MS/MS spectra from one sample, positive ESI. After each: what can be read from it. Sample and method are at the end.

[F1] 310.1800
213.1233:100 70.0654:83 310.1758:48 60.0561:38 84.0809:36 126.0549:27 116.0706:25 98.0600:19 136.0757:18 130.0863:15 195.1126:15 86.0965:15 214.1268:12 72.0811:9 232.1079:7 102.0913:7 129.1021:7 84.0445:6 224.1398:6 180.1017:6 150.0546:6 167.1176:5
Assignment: Tentative composition C20H24NO2+. This spectrum alone may not be enough to confirm it. Confidence 0.58. Eluted at 23 s.

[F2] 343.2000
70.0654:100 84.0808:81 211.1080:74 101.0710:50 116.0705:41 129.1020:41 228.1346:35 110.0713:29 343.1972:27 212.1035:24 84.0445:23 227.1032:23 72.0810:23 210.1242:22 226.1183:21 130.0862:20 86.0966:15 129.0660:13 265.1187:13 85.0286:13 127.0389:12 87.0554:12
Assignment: Likely formula C15H26N4O5 ([M+H]+, ion C15H27N4O5+). Confidence 0.80. Eluted at 24 s.

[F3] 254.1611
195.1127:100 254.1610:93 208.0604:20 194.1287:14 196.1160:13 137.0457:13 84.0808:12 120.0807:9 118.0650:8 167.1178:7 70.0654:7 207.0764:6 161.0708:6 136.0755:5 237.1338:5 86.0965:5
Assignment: Tentatively Verpacamide A, NC(N)=NCCCC1NC(=O)C2CCCN2C1=O or a related isomer (C11H19N5O2, [M+H]+). Confidence 0.50. Eluted at 24 s.
Ranked candidates for C11H19N5O2 [M+H]+: 42% Verpacamide A, NC(N)=NCCCC1NC(=O)C2CCCN2C1=O; 58% not listed

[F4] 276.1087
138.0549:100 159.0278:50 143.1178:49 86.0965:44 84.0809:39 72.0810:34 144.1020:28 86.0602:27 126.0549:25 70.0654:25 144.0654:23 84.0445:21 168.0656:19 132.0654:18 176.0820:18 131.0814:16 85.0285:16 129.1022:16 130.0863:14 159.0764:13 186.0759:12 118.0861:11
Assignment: Fragment formulas: 159.0278 C6H7O5+, 138.0549 C7H8NO2+, 86.0965 C5H12N+, 84.0809 C5H10N+. Tentatively N-Acetylmuramic Acid, CC(=O)NC1C(O)OC(CO)C(O)C1OC(C)C(=O)O (C11H19NO8, [M+H-H2O]+). Confidence 0.57. Eluted at 24 s.
Ranked candidates: 64% N-Acetylmuramic Acid, CC(=O)NC1C(O)OC(CO)C(O)C1OC(C)C(=O)O as [M+H-H2O]+; 18% CC(O)=NC1C2OCC(O2)C(O)C1OC(C)C(=O)O as [M+H]+; 18% not listed

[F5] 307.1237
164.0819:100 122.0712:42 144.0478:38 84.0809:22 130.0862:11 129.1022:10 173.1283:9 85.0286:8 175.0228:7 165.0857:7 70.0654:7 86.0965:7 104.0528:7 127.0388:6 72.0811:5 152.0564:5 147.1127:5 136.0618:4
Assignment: Peaks explained: 164.0819 C8H10N3O+, 144.0478 C6H10NOS+, 122.0712 C6H8N3+, 84.0809 C5H10N+. Likely formula C14H19N4O2S ([M]+, ion C14H19N4O2S+). Confidence 0.86. Eluted at 25 s.
Ranked candidates for C14H19N4O2S [M]+: 16% CC(=O)Nc1nc(C)ncc1C[n+]1csc(CCO)c1C (in silico); 8% CC(=O)OCCc1sc[n+](Cc2cnc(C)nc2N)c1C; 5% CC(=O)Nc1ccc(C[n+]2csc(CCO)c2C)c(N)n1; 71% not listed

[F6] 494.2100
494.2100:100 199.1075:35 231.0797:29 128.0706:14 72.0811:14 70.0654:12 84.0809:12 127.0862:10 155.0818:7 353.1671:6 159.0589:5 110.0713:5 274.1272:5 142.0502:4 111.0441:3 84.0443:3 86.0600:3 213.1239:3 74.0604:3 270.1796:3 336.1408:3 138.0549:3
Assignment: Main product ions: 199.1075 C9H15N2O3+, 128.0706 C6H10NO2+, 127.0862 C6H11N2O+, 84.0809 C5H10N+, 72.0811 C4H10N+, 70.0654 C4H8N+. Tentative composition C27H32N3O4S+. Confidence 0.58. Eluted at 25 s.
Ranked candidates for C27H31N3O4S [M+H]+: 39% COc1ccc2cc(C3CCN(CC(O)COc4cccc5[nH]c(C(N)=O)cc45)C(C)C3)sc2c1; 61% not listed

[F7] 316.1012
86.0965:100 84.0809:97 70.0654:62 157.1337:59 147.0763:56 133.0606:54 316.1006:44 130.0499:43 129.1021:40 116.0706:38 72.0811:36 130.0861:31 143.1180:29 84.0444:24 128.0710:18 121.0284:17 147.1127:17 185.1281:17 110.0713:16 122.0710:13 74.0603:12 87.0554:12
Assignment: Tentatively N-Acetylmuramic Acid, CC(=O)NC1C(O)OC(CO)C(O)C1OC(C)C(=O)O (C11H19NO8, [M+Na]+). Another ion of the same compound would help confirm this. Confidence 0.54. Eluted at 25 s.

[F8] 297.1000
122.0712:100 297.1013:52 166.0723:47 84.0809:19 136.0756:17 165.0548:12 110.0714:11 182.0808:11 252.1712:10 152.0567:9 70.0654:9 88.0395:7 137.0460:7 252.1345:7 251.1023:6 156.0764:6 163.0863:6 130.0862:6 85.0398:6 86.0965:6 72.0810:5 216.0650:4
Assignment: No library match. No formula scored well. Low-mass fragments fit 88.0395 C3H6NO2+, 84.0809 C5H10N+, 70.0654 C4H8N+. Often a marker: 84.0809 (lysine or pipecolate immonium); isomers are possible. Eluted at 26 s.

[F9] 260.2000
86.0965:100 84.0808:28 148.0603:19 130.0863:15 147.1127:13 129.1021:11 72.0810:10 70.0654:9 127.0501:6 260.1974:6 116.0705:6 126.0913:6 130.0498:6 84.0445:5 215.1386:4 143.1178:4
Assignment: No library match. Tentative formulas, best first: C17H26NO+, score 0.32. Low-mass fragments fit 86.0965 C5H12N+, 84.0808 C5H10N+, 72.0810 C4H10N+. Often a marker: 86.0965 (leucine or isoleucine immonium), 84.0808 (lysine or pipecolate immonium); isomers are possible. Eluted at 26 s.

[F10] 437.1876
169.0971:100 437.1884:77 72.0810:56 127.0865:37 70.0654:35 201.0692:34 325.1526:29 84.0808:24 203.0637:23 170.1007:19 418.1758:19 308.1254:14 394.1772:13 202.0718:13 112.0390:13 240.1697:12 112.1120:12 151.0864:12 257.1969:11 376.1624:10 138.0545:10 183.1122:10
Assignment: Tentative composition C16H29N4O10+. A better scan would help confirm this. Confidence 0.64. Eluted at 26 s.

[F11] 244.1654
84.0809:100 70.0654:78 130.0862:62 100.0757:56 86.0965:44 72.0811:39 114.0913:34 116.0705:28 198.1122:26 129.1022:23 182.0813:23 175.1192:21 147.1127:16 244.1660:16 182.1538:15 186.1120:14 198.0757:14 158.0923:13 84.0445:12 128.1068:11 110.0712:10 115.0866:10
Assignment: Tentative composition C11H22N3O3+. Confidence 0.80. Eluted at 26 s.

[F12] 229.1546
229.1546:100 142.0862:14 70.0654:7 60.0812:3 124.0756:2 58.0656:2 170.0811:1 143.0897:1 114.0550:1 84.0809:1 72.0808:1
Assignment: Likely Tmap, CC(C(=O)N1CCCC1C(=O)[O-])[N+](C)(C)C (C11H21N2O3, [M]+). Likely class: Carboxylic acids and derivatives. Confidence 0.71. Eluted at 26 s.
Ranked candidates for C11H20N2O3 [M]+: 71% Tmap, CC(C(=O)N1CCCC1C(=O)[O-])[N+](C)(C)C; 29% not listed

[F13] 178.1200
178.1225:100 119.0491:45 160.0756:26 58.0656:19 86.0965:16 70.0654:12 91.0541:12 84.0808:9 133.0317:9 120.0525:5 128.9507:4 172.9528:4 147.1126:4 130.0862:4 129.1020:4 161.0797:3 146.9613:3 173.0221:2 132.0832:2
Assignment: Fragments: 119.0491 C8H7O+, 86.0965 C5H12N+, 70.0654 C4H8N+, 58.0656 C3H8N+. Likely formula C11H15NO ([M+H]+, ion C11H16NO+). Confidence 0.88. Eluted at 27 s.

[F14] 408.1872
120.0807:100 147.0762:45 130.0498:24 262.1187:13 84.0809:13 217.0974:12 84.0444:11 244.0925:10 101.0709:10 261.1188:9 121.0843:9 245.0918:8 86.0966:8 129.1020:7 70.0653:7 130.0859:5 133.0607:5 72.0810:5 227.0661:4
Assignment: [M+H]+ of C18H25N5O6; probably Phe-Asn-Gln, NC(=O)CCC(NC(=O)C(CC(N)=O)NC(=O)C(N)Cc1ccccc1)C(=O)O or a near isomer. Confidence 0.76. Eluted at 28 s.
Ranked candidates for C18H25N5O6 [M+H]+: 76% Phe-Asn-Gln, NC(=O)CCC(NC(=O)C(CC(N)=O)NC(=O)C(N)Cc1ccccc1)C(=O)O; 24% not listed

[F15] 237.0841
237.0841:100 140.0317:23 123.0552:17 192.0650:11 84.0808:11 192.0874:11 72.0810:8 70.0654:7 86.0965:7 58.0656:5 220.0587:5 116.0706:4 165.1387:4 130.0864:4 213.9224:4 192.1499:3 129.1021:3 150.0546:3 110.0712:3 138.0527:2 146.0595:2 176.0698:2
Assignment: Main product ions: 140.0317 C4H7NNaO3+, 123.0552 C6H7N2O+, 86.0965 C5H12N+, 84.0808 C5H10N+, 72.0810 C4H10N+, 70.0654 C4H8N+. Tentative composition C9H14N2NaO4+. Confidence 0.74. Eluted at 28 s.

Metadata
Species: Mus musculus
Instrument: Q Exactive
Study design: Fecal metabolomics of mice subjected to sleep disruption compared with undisturbed controls. Mice on regular chow or high-fat diet were sampled before sleep disruption and 2 and 4 days after it began.
Preparation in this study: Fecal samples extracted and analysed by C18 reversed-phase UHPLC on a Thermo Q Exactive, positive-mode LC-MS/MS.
This injection: latitude and longitude as deposited: 42.06 N, 87.67 W; medium: regular chow diet; time: before sleep disruption; treatment: sleep disruption; strain: C57BL/6N; material: feces; method: C18 RP UHPLC, Q Exactive, positive mode
Data set: ONR MouseStudy
Keywords: Sleep Disruption
